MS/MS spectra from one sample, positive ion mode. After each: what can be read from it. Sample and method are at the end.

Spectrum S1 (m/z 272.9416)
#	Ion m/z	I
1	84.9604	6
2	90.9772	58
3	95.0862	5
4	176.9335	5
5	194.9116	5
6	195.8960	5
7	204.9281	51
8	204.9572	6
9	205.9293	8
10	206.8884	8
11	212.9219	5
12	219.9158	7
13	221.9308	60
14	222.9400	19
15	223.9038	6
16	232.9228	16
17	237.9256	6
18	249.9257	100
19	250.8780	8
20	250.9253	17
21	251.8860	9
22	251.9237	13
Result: Likely inorganic or metal-containing ion. (p = 0.80). Retention time: 13 s.

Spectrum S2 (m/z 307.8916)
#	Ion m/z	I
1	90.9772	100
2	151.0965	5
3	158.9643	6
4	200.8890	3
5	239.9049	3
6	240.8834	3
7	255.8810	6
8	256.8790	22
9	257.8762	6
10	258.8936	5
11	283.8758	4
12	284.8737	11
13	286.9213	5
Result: Likely inorganic or metal-containing ion. (p = 0.80). Retention time: 14 s.

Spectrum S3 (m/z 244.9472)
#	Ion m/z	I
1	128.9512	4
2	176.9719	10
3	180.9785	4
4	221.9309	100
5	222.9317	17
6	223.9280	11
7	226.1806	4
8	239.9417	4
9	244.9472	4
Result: Likely inorganic or metal-containing ion. (p = 0.80). Retention time: 12 s.

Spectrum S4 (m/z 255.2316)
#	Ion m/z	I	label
1	55.0551	19	C4H7+
2	55.9353	23
3	57.0707	39	C4H9+
4	67.0550	17	C5H7+
5	69.0706	33	C5H9+
6	71.0863	21	C5H11+
7	81.0705	21	C6H9+
8	83.0862	29	C6H11+
9	85.1018	15	C6H13+
10	89.0602	38
11	93.0705	18	C7H9+
12	95.0861	28	C7H11+
13	97.1017	22	C7H13+
14	109.1016	19	C8H13+
15	133.0863	19
16	135.1172	17	C10H15+
17	183.9122	16
18	213.9227	100
19	219.2109	24	C16H27+
20	236.9390	20
21	237.9083	16
22	239.1489	20
Result: Composition C16H31O2+; not identified further. (p = 0.99). Retention time: 11 s.

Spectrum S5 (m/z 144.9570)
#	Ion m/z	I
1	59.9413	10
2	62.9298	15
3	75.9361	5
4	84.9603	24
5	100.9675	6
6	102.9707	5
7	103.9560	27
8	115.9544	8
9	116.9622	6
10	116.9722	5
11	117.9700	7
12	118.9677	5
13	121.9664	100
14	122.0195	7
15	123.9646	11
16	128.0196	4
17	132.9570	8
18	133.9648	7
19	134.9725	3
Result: Likely inorganic or metal-containing ion. This scan alone may not settle the call. (p = 0.78). Retention time: 14 s.

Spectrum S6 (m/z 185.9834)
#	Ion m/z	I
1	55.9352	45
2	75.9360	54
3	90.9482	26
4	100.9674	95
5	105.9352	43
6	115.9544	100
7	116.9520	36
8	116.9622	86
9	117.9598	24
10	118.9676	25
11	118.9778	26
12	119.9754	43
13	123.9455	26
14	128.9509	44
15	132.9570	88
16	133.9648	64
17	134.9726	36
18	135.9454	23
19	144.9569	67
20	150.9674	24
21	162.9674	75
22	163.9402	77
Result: Likely inorganic or metal-containing ion. (p = 0.80). Retention time: 12 s.

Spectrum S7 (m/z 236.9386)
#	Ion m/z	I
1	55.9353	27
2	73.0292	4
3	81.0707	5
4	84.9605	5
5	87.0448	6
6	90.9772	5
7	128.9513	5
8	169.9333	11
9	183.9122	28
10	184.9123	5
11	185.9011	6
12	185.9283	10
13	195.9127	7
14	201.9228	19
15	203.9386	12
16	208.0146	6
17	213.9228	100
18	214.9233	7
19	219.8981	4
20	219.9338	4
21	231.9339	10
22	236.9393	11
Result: Likely inorganic or metal-containing ion. (p = 0.80). Retention time: 8 s.

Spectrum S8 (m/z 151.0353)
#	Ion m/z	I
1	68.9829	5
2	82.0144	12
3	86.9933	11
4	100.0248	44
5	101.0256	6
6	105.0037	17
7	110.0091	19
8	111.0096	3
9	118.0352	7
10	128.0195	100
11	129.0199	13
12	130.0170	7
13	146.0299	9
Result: Likely magnesium adduct ion: MgC5H7N2O2+. (p = 0.79). Retention time: 13 s.

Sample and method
Mass spectrometer: Q Exactive
Study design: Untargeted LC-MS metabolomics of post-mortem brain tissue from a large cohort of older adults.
Run details: run type: blank
Project: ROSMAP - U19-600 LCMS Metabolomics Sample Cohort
